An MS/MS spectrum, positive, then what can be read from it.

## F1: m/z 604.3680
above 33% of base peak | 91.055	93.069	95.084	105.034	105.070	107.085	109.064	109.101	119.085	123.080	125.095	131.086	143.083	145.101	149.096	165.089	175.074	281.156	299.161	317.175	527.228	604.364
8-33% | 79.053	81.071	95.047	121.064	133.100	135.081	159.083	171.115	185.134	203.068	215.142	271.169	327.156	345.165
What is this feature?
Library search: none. Tentative formulas, best first: C30H54NO11+ (95% of fragment height). Small ions: 81.071 C6H9+. RT 2.6 min.

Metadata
Source: Euphorbia cyparissias
Acquired on: Maxis II q-TOF
Preparation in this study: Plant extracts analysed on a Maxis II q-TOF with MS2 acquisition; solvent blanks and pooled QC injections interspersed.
Project: Various plant parts
Tags: Euphorbia, LC-MS
